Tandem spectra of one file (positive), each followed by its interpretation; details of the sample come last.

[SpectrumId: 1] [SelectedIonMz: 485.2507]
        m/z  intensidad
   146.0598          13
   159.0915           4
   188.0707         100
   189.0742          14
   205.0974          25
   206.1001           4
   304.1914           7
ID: No formula scored well. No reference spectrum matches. RT 0.9 min.

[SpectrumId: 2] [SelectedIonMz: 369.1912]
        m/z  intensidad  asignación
    85.0285          12   C4H5O2+
    97.0284           8   C5H5O2+
   107.0859          10    C8H11+
   109.0285           7   C6H5O2+
   109.0636           5
   119.0858           6    C9H11+
   121.1006          13    C9H13+
   127.0397          14   C6H7O3+
   133.1009          33   C10H13+
   135.0800          14   C9H11O+
   137.0958          51   C9H13O+
   145.0499           9   C6H9O4+
   147.1168           6   C11H15+
   149.0604           7   C9H9O2+
   149.0953          13  C10H13O+
   149.1315          15   C11H17+
   151.1117          63  C10H15O+
   165.1273         100  C11H17O+
   166.1309           8
   189.1273          14  C13H17O+
   191.0784          16
   191.1428          28  C13H19O+
   193.1550           6
   203.1076           5
   207.1376          19 C13H19O2+
   209.1534          98 C13H21O2+
   210.1517          15
   307.1279          11
ID: C19H29O7+; most likely C19H28O7 as [M+H]+. No structure assigned. (p = 0.80). RT 3.9 min.

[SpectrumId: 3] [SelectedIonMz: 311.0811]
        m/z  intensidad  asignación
    92.0494          18 C6H6N+ from *c1ccc(N)cc1
   108.0442          36   C6H6NO+
   127.0498           4 C5H7N2O2+
   154.0608          12 C6H8N3O2+ from *Nc1cc(OC)nc(OC)n1
   155.0686           7
   156.0115          35 C6H6NO2S+ from *S(=O)(=O)c1ccc(N)cc1
   156.0766         100 C6H10N3O2+ from *Nc1cc(OC)nc(OC)n1
   157.0789           6
   173.0577           8
   218.0236           8 C6H8N3O4S+ from *S(=O)(=O)Nc1cc(OC)nc(OC)n1
   230.0798           5
   245.1036          11 C12H13N4O2+ (loss of H2O2S)
   311.0814          16 C12H15N4O4S+ precursor
ID: [M+H]+ of C12H14N4O4S, probably Sulfadimethoxine, COc1cc(NS(=O)(=O)c2ccc(N)cc2)nc(OC)n1. (p = 0.79). RT 4.4 min.
Possible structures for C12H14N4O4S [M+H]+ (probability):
- 0.79 Sulfadimethoxine, COc1cc(NS(=O)(=O)c2ccc(N)cc2)nc(OC)n1
- 0.09 sulphamoprine, COc1cc(OC)nc(NS(=O)(=O)c2ccc(N)cc2)n1
- 0.05 Sulfadoxine, COc1ncnc(NS(=O)(=O)c2ccc(N)cc2)c1OC
- 0.07 none of these

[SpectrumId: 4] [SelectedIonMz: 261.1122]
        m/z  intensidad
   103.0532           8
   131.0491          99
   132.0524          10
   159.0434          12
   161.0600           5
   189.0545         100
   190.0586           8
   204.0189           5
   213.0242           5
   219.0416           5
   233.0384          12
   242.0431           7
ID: Tentative formulas, best first: C15H17O4+, score 0.91. Under C15H17O4+: assigned ions: 189.0545 C11H9O3+, 161.0600 C10H9O2+, 159.0434 C10H7O2+, 131.0491 C9H7O+, 103.0532 C8H7+. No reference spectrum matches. RT 5.8 min.

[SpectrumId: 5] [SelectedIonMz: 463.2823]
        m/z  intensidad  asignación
    81.0694           4     C6H9+
    95.0854           8    C7H11+
    98.9832           7    H4O4P+
   109.1010           5    C8H13+
   123.1163           4    C9H15+
   127.0150          11  C2H8O4P+
   155.0095           8  C3H8O5P+
   183.0407           6 C5H12O5P+
   201.0520           5 C5H14O6P+
   263.2354           4  C18H31O+
   337.2740         100 C21H37O3+
   338.2785          26
ID: [M+H]+ of C23H43O7P; a weak lead is CCCCCC=CCC=CCCCCCCCC(=O)OCC(O)COP(=O)(O)OCC or something close to it. Likely class: Glycerophospholipids. (p = 0.53). RT 7.5 min.
Possible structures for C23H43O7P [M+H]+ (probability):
- 0.41 CCCCCC=CCC=CCCCCCCCC(=O)OCC(O)COP(=O)(O)OCC
- 0.05 CCCCCC=CCC=CCCCCCCCC(=O)OC(CO)COP(=O)(O)OCC (in silico)
- 0.54 none of these

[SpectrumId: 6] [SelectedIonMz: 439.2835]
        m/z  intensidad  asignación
    98.9836          23    H4O4P+
   109.1009           6    C8H13+
   121.1004           5    C9H13+
   127.0151          25  C2H8O4P+
   155.0101          48  C3H8O5P+
   183.0413          37 C5H12O5P+
   201.0506           8
   219.1753           5
   313.2738         100 C19H37O3+
   314.2771          26
   421.3498           6
ID: [M+H]+ of C21H43O7P; a weak lead is CCCCCCCCCCCCCCCC(=O)OCC(O)COP(=O)(O)OCC or something close to it. (p = 0.67). RT 7.9 min.
Possible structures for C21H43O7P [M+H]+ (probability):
- 0.67 CCCCCCCCCCCCCCCC(=O)OCC(O)COP(=O)(O)OCC
- 0.07 CCCCCCCCCCCCCCCC(=O)OCC(O)COP(=O)(OC)OC
- 0.26 none of these

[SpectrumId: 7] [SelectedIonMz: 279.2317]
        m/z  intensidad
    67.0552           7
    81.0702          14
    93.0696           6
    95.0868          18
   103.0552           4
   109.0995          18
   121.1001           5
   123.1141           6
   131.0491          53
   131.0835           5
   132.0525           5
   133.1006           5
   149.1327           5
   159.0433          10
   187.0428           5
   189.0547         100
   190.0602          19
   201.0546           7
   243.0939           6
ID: Ion formula probably C18H31O2+. This spectrum alone may not be enough to confirm it. Much of the strong signal is not assigned to this ion. RT 8.2 min.

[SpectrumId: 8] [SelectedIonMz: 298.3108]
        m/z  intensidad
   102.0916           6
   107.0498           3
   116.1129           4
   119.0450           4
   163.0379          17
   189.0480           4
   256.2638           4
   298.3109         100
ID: C19H40NO+; most likely C19H39NO as [M+H]+. No structure assigned. RT 9.3 min.

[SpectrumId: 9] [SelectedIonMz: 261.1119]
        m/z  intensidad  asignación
   103.0538           8     C8H7+
   131.0484         100    C9H7O+
   132.0513          10
   159.0443           9  C10H7O2+
   161.0591           6  C10H9O2+
   189.0547         100 C11H9O3+ (loss of C4H8O)
   190.0588           7
   243.0999           4
ID: [M+H]+ of C15H16O4; a weak lead is Isomeranzin, COc1ccc2ccc(=O)oc2c1CC(=O)C(C)C or something close to it. Likely class: Coumarins and derivatives. (p = 0.56). RT 9.6 min.
Possible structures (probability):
- 0.13 Meranzin, COc1ccc2ccc(=O)oc2c1CC(O)C(C)(C)O as [M+H-H2O]+
- 0.09 Isomeranzin, COc1ccc2ccc(=O)oc2c1CC(=O)C(C)C as [M+H]+
- 0.08 Meranzin, COc1ccc2ccc(=O)oc2c1CC1OC1(C)C as [M+H]+
- 0.70 none of these

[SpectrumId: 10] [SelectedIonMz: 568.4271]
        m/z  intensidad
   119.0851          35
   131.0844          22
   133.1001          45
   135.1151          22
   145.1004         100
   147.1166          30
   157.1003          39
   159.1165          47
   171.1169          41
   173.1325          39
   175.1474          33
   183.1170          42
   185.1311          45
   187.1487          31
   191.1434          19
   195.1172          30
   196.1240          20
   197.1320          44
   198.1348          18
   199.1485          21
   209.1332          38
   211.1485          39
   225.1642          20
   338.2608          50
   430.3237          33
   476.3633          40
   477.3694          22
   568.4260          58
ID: By mass alone: 173.1325 C13H17+, 171.1169 C13H15+, 159.1165 C12H15+, 157.1003 C12H13+, 147.1166 C11H15+, 145.1004 C11H13+, 119.0851 C9H11+. No formula scored well. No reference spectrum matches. RT 9.7 min.

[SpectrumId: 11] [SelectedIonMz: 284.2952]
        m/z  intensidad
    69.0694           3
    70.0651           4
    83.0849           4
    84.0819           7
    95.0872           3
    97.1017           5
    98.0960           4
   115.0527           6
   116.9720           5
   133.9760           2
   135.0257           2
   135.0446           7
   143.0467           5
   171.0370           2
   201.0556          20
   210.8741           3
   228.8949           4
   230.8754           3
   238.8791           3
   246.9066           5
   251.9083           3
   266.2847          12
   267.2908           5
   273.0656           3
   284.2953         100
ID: C18H38NO+; most likely C18H37NO as [M+H]+. No structure assigned. RT 9.9 min.

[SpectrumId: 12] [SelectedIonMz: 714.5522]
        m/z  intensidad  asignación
   233.2272           5
   250.2533          12  C17H32N+
   262.2530         100  C18H32N+
   263.2564          20
   272.2585           6 C16H34NO2+
   280.2635          14 C18H34NO+
   504.4781           7 C33H62NO2+
   516.4780          25 C34H62NO2+
   517.4814          10
   518.4911           7 C34H64NO2+
   534.4882          20 C34H64NO3+
   535.4921           8
   696.5408           8 C40H74NO8+ (loss of H2O)
   697.5452           4
ID: A weak lead: HexCer 34:2;O3, C40H75NO9, [M+H]+. (p = 0.53). RT 9.9 min.

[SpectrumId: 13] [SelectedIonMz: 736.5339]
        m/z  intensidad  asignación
   137.0601           1   C8H9O2+
   249.1839           1 C16H25O2+
   277.1790           3 C17H25O3+
   278.1813           1
   282.2806           1
   482.3118           1 C26H44NO7+
   554.5177           1
   555.5187           1
   589.4509           2
   590.4513           1
   591.4546           1
   736.5337         100 C40H75NNaO9+ precursor
ID: A weak lead: HexCer 34:2;O3, C40H75NO9, [M+Na]+. This ion alone may not settle the call. (p = 0.92). RT 9.9 min.

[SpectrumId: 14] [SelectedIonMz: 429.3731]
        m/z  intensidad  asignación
   135.0823           4
   137.0951           6   C9H13O+
   149.0967          14  C10H13O+
   163.1113          14  C11H15O+
   165.0909         100 C10H13O2+
   166.0943          11
   175.1116           7  C12H15O+
   177.0913          21 C11H13O2+
   191.1061          18 C12H15O2+
   205.1229          18 C13H17O2+
   219.1369          11 C14H19O2+
   429.3718          19 C29H49O2+ precursor
ID: C29H49O2+; most likely C29H48O2 as [M+H]+. No structure assigned. (p = 0.73). RT 10.7 min.
Possible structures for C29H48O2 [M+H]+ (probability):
- 0.30 C=C(C)CCCC(C)CCCC(C)CCCC1(C)CCc2c(C)c(O)c(C)c(C)c2O1
- 0.03 C=C(C)C(CCC(C)CCCC(C)C)CCC1(C)CCc2c(C)c(O)c(C)c(C)c2O1
- 0.67 none of these

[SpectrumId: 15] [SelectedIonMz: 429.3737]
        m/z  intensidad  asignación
   137.0956           5   C9H13O+
   149.0960           8  C10H13O+
   163.1115           8  C11H15O+
   164.0831          22 C10H12O2+•
   165.0908         100 C10H13O2+
   166.0945          10
   177.0910          10 C11H13O2+
   191.1061           9 C12H15O2+
   205.1221          12 C13H17O2+
   429.3728           8 C29H49O2+ precursor
ID: C29H49O2+; most likely C29H48O2 as [M+H]+. No structure assigned. (p = 0.74). RT 11.1 min.
Possible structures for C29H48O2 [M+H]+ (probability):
- 0.30 C=C(C)CCCC(C)CCCC(C)CCCC1(C)CCc2c(C)c(O)c(C)c(C)c2O1
- 0.03 C=C(C)C(CCC(C)CCCC(C)C)CCC1(C)CCc2c(C)c(O)c(C)c(C)c2O1
- 0.67 none of these

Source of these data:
Source given for the study: food metagenome
Instrument: maXis
Study design: Global FoodOmics survey of fruit and vegetable metabolomes from many different foods, extracted with ethanol and profiled by untargeted LC-MS/MS. Each food item is a separate sample, with blanks and a standard mix as controls.
Extract: ethanol
Method: dilution 1x
Dataset: GFOP - Food - Plate16 fruit/veg
Accession: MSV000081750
